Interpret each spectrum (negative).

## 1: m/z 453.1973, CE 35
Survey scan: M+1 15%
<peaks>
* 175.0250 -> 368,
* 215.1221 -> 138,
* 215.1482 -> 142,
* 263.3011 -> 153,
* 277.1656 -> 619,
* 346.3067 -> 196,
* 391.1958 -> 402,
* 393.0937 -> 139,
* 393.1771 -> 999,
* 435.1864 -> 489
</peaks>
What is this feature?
Best ion formula, uncertain: C19H33O12-. Elutes at 2659 s.
Peak formulas, by exact mass: 175.0250 = C6H7O6- | 277.1656 = C13H25O6- (C6H8O6 lost) | 391.1958 = C18H31O9- (CH2O3 lost) | 393.1771 = C17H29O10- (C2H4O2 lost) | 435.1864 = C19H31O11- (H2O lost)

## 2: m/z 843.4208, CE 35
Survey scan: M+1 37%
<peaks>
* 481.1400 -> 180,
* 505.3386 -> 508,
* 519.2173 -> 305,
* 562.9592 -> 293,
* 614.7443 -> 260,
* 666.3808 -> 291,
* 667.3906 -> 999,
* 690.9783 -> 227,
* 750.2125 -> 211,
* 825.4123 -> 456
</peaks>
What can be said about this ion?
Neutral losses: H2O to 825.4123, C6H8O6 to 667.3906. No formula scored well. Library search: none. Elutes at 2790 s.

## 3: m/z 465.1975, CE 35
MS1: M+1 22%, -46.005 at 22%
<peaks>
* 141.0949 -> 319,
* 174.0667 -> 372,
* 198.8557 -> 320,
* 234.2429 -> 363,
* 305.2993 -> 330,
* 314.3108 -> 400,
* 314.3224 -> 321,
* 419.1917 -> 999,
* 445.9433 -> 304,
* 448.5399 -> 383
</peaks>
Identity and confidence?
Best ion formula, uncertain: C20H33O12-. Some main peaks are unassigned, so the spectrum may be mixed. Elutes at 2810 s.

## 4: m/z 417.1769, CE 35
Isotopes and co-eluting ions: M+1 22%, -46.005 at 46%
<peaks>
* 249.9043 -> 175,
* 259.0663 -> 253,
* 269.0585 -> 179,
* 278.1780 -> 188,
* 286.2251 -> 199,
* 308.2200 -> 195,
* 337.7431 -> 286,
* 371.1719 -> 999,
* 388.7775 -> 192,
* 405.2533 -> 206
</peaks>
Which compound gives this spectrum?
Best ion formula, uncertain: C19H29O10-. Some main peaks are unassigned, so the spectrum may be mixed. Elutes at 2833 s.

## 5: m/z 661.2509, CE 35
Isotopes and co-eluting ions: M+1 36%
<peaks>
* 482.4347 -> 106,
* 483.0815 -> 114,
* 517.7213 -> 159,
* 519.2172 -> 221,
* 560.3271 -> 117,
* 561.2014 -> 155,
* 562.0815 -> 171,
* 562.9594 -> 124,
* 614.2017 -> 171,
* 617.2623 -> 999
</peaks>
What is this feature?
Neutral losses: CO2 to 617.2623. Tentative formulas, best first: C34H37N4O10- (score 0.09, explains 47%). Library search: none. Elutes at 2837 s.

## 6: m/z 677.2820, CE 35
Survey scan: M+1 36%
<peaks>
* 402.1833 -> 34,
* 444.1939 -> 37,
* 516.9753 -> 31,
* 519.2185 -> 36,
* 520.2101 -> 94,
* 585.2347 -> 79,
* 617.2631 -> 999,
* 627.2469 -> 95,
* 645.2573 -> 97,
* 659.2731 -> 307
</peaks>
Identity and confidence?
Neutral losses: H2O to 659.2731, C2H4O2 to 617.2631. Tentative formulas, best first: C35H41N4O10- (score 0.32, explains 79%). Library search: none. Elutes at 2857 s.

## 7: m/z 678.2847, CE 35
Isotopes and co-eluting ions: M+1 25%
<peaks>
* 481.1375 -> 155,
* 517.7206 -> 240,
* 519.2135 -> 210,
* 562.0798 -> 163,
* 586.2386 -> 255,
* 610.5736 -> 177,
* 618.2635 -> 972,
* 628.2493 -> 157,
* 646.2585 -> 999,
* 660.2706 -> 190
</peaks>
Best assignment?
Neutral losses: CH4O to 646.2585, C2H4O2 to 618.2635. Tentative formulas, best first: C37H45NO9P- (score 0.27, explains 55%). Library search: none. Elutes at 2947 s.

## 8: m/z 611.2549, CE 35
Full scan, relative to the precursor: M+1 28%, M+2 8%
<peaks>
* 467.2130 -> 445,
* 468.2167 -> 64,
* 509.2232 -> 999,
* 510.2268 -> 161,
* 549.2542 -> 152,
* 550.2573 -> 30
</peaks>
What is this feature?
Best ion formula, uncertain: C26H43O16-. Elutes at 3014 s.
Peak formulas, by exact mass: 467.2130 = C20H35O12- (C6H8O4 lost) | 509.2232 = C22H37O13- (C4H6O3 lost) | 549.2542 = C25H41O13- (CH2O3 lost)

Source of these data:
Listed for the study as a whole: Petroselinum crispum, blank sample
Acquired on: LTQ-FT (Thermo Fisher Scientific)
Sample metadata: tissue: shoot; cultivar: Paramount; treatment: cultivation shelf grown; organism: Petroselinum crispum
Data set: LC-MS analysis of parsley
